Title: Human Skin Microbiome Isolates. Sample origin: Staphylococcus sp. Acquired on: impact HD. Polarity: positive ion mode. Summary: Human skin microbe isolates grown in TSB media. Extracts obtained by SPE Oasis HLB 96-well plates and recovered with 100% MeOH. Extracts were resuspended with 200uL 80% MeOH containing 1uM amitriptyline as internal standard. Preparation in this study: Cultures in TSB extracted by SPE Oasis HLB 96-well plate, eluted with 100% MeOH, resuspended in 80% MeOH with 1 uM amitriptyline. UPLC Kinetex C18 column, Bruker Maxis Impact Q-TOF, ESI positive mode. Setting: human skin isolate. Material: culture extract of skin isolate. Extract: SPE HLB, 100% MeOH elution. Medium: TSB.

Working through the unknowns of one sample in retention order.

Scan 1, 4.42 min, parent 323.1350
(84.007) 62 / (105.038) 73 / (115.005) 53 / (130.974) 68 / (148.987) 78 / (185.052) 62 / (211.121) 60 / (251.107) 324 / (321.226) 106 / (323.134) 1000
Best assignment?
No confident formula. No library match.

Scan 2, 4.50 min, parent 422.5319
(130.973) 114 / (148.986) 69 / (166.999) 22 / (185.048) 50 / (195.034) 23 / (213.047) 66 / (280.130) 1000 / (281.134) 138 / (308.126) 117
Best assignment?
Likely inorganic or metal-containing ion. This scan alone may not settle the call. Confidence 0.77.

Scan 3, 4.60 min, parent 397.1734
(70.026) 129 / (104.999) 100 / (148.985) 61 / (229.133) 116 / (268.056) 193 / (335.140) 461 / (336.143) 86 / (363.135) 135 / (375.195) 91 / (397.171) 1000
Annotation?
Best ion formula, uncertain: C20H26N2NaO5+. This scan alone may not settle the call.

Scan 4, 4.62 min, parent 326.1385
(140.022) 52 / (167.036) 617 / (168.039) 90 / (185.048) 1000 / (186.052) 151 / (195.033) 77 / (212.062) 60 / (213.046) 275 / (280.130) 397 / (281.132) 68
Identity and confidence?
C19H20NO4+; most likely C19H19NO4 as [M+H]+. No structure assigned.

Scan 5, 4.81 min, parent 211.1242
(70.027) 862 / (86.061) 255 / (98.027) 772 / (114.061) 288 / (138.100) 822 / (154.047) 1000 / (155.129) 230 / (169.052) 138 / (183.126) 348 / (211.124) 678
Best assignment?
No confident formula. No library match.

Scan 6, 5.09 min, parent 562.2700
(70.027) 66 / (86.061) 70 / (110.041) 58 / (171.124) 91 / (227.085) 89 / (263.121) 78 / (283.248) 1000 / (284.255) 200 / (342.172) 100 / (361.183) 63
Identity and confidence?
By mass alone: 171.124 C7H15N4O+, 86.061 C4H8NO+. No confident formula. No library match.

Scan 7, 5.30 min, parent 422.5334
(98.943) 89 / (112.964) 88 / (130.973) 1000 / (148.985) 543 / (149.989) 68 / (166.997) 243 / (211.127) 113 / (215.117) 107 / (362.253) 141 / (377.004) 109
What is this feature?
Likely inorganic or metal-containing ion. This scan alone may not settle the call. Confidence 0.78.

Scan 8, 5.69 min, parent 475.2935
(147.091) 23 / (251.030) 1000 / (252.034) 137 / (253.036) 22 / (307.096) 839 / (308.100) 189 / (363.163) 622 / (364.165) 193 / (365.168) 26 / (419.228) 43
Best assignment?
Best ion formula, uncertain: C26H35N8O+. This ion alone may not settle the call. Some main peaks are unassigned, so the spectrum may be mixed.

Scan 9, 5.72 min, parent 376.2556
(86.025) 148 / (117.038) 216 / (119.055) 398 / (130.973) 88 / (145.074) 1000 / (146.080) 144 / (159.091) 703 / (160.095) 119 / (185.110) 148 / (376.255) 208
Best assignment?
By mass alone: 159.091 C10H11N2+. No confident formula. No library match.

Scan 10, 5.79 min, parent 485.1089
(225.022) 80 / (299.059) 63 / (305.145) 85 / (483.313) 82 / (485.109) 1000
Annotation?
Likely siloxane background ion. This scan alone may not settle the call. Confidence 0.93.

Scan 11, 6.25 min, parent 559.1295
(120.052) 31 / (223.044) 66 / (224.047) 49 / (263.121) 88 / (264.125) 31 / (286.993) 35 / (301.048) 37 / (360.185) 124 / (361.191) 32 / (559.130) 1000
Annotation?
Best ion formula, uncertain: C26H25ClN6NaO3S+. This scan alone may not settle the call. Confidence 0.69.
Peaks: m/z 263.121 C14H19N2OS+ | m/z 559.130 C26H25ClN6NaO3S+ precursor
Candidates for C26H25ClN6O3S [M+Na]+, with the chance of each: N#CCCN(C1CCCC1)S(=O)(=O)c1ccc(Nc2ncc3c(n2)-c2ccc(Cl)cc2NC(=O)C3)cc1, p=8% | [C-]#[N+]CCN(C1CCCC1)S(=O)(=O)c1ccc(Nc2ncc3c(n2)-c2ccc(Cl)cc2NC(=O)C3)cc1, p=3% | not listed, p=89%

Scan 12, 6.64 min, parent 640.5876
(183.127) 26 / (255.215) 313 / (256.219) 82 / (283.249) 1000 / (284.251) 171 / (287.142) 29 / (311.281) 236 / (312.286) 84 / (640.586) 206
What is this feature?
Best ion formula, uncertain: C39H78NO5+.

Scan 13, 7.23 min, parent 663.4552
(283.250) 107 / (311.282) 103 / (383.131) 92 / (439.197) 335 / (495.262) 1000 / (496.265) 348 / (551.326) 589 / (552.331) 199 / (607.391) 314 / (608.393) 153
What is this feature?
The ion is C42H64O4P+. This scan alone may not settle the call.

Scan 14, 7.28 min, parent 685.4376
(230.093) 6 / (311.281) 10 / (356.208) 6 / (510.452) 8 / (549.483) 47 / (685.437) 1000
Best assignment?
Best ion formula, uncertain: C37H67O7P2+. This scan alone may not settle the call.

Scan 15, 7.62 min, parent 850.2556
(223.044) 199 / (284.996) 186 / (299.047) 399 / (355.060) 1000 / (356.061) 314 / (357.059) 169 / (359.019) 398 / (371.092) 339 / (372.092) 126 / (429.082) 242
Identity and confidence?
Best ion formula, uncertain: C42H44NO18+. This ion alone may not settle the call. Confidence 0.78.
Peaks: m/z 223.044 C7H11O8+ | m/z 284.996 C6H7NO12+• | m/z 371.092 C23H15O5+ | m/z 372.092 C15H18NO10+ | m/z 429.082 C21H17O10+

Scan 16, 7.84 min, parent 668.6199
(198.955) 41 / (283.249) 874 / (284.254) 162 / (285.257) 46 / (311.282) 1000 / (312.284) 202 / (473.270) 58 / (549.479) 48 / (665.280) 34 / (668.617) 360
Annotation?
Best ion formula, uncertain: C41H82NO5+. This spectrum alone may not be enough to confirm it.

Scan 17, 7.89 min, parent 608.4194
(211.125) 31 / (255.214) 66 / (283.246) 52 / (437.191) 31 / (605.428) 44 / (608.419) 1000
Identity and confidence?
Best ion formula, uncertain: C31H64NO6P2+. This scan alone may not settle the call.

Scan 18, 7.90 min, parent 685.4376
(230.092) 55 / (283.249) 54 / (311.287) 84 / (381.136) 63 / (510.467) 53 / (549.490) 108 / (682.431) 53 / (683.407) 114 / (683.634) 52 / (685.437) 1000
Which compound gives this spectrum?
The ion is C42H63NaO4P+. This ion alone may not settle the call.

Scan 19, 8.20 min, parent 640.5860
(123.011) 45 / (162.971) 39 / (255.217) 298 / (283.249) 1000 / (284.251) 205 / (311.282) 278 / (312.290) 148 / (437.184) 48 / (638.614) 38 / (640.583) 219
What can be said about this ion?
Best ion formula, uncertain: C39H78NO5+.

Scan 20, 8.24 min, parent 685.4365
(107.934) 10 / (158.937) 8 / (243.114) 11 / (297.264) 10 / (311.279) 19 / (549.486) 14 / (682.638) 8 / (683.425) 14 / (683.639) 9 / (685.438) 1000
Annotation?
The ion is C42H63NaO4P+. This ion alone may not settle the call.

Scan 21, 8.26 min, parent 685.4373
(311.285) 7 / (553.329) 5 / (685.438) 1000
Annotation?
The ion is C42H63NaO4P+. This ion alone may not settle the call.

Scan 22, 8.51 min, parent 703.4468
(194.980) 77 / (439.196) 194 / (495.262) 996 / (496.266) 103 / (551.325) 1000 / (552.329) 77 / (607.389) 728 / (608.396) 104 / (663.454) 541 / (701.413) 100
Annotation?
Best ion formula, uncertain: C42H65NaO5P+. Confidence 0.87.
Peaks: m/z 495.262 C28H41NaO4P+ | m/z 551.325 C32H49NaO4P+ | m/z 608.396 C36H58NaO4P+• | m/z 663.454 C42H64O4P+ (HNaO lost)

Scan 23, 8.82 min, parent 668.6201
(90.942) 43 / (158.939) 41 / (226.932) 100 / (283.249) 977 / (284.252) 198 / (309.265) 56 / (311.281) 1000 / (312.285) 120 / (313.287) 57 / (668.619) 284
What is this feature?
Best ion formula, uncertain: C41H82NO5+. This spectrum alone may not be enough to confirm it.

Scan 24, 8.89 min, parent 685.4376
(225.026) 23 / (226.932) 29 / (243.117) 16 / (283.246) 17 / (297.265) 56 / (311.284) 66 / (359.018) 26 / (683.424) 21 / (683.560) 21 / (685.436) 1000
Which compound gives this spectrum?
The ion is C42H63NaO4P+. This ion alone may not settle the call.

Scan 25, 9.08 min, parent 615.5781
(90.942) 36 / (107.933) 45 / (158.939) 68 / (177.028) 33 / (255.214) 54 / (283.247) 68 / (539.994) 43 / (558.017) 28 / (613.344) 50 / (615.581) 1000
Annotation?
Likely inorganic or metal-containing ion. This scan alone may not settle the call. Confidence 0.78.

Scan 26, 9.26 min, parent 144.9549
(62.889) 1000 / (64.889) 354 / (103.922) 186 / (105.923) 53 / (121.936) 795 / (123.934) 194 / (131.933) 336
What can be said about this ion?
Likely inorganic or metal-containing ion. Confidence 0.80.

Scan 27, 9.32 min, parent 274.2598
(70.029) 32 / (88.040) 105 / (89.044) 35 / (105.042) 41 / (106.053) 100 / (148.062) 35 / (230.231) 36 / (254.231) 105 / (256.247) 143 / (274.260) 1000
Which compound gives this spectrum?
By mass alone: 70.029 C3H4NO+. No confident formula. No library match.

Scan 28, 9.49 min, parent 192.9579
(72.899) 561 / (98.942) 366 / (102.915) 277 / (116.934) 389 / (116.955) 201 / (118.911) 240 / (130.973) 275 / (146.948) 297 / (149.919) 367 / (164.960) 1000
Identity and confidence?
Likely inorganic or metal-containing ion. Confidence 0.80.

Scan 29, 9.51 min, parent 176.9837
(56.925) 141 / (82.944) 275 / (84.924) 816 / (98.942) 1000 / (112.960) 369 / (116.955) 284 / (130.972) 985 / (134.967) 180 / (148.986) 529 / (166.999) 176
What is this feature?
Likely inorganic or metal-containing ion. Confidence 0.80.

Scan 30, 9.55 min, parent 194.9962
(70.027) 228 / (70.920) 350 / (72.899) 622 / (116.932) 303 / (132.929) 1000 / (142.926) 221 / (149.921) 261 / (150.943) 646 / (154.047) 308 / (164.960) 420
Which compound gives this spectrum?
Likely inorganic or metal-containing ion. Confidence 0.80.

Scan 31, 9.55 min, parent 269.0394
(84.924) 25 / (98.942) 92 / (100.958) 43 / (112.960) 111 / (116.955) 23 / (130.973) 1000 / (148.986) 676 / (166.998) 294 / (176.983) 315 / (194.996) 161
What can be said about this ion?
Likely inorganic or metal-containing ion. Confidence 0.80.

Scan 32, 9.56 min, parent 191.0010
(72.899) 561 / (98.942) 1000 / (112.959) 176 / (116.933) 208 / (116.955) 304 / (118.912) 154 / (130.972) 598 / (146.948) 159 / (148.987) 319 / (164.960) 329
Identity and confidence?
Likely inorganic or metal-containing ion. Confidence 0.80.

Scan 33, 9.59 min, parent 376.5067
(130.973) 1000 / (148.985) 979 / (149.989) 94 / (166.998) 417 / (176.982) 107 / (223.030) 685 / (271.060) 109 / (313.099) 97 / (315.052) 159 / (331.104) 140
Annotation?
Likely inorganic or metal-containing ion. This scan alone may not settle the call. Confidence 0.78.

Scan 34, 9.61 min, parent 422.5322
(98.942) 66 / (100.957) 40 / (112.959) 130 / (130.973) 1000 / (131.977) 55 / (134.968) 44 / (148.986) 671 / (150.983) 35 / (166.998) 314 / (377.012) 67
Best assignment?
Likely inorganic or metal-containing ion. Confidence 0.80.
